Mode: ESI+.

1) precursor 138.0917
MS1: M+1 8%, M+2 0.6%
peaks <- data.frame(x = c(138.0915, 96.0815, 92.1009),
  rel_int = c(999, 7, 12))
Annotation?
Composition C8H12NO+; not identified further. A better scan would help confirm this. Retention time: 1.2 min. Energy setting: 30.

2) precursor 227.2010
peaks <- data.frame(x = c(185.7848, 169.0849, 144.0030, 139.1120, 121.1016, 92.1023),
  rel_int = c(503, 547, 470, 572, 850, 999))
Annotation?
Best ion formula, uncertain: C14H27O2+. Some main peaks are unassigned, so the spectrum may be mixed. The spectrum may be mixed. Retention time: 1.2 min. Energy setting: 30.

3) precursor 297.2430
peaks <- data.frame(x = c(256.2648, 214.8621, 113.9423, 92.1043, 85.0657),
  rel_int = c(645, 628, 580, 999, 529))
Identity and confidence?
Composition C18H33O3+; not identified further. A better scan would help confirm this. Some main peaks are unassigned, so the spectrum may be mixed. The spectrum may be mixed. Retention time: 1.2 min. Energy setting: 30.

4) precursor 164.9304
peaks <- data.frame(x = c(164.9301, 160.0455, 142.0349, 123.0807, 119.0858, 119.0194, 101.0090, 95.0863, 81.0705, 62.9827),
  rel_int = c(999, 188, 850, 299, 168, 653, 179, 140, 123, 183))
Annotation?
Unassigned. The spectrum may be mixed. Retention time: 1.2 min. Energy setting: 30.

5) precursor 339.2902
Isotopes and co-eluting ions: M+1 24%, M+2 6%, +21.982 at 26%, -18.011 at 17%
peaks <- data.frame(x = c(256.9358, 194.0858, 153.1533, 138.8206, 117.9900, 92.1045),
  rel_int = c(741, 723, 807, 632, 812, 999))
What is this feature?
Best ion formula, uncertain: C21H39O3+. A better scan would help confirm this. Some main peaks are unassigned, so the spectrum may be mixed. Retention time: 1.2 min. Energy setting: 30.

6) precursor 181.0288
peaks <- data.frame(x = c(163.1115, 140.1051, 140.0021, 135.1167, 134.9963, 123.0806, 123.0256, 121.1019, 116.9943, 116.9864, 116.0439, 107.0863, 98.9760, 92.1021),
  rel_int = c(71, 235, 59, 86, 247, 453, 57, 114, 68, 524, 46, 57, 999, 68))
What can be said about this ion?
Reads as calcium adduct ion (CaC6H9N2O2+). The spectrum may be mixed. Retention time: 1.2 min. Energy setting: 30.

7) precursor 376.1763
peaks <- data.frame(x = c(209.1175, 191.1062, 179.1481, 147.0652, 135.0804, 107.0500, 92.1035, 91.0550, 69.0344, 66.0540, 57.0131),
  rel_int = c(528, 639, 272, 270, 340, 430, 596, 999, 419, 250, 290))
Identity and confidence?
Best ion formula, uncertain: C20H26NO6+. Another ion of the same compound would help confirm this. The spectrum may be mixed. Retention time: 1.2 min. Energy setting: 30.
Assigned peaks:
  209.1175 C12H17O3+
  147.0652 C6H11O4+
  135.0804 C9H11O+
  107.0500 C7H7O+
  91.0550 C7H7+
  69.0344 C4H5O+

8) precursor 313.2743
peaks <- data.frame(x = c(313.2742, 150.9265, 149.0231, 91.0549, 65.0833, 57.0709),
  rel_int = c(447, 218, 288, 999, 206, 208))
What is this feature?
Best ion formula, uncertain: C19H37O3+. The spectrum may be mixed. Retention time: 1.2 min. Energy setting: 30.
Assigned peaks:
  313.2742 precursor
  91.0549 C7H7+
  57.0709 C4H9+
Candidates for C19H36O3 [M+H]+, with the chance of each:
  1-(1-hex-3-enoxy-1-pentoxyethoxy)hex-3-ene, CCC=CCCOC(C)(OCCC=CCC)OCCCCC 0.14
  1,1-bis[(Z)-hex-3-enoxy]heptan-1-ol, CCC=CCCOC(O)(CCCCCC)OCCC=CCC 0.04
  1-cyclohexyl-2,6-diethoxy-1-(ethoxymethyl)cyclohexane, CCOCC1(C2CCCCC2)C(OCC)CCCC1OCC 0.04
  none of these 0.78

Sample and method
Sample origin: Homo sapiens
Instrument: Thermo Q Exactive Orbitrap
This injection: method: positive ion mode, C18 reversed phase; extract: methanol; strain: A375; material: melanoma cells; chromatography: Reversed phase; Phenomenex Kinetex C18 (30 x 2.1mm,1.7 um)
Title: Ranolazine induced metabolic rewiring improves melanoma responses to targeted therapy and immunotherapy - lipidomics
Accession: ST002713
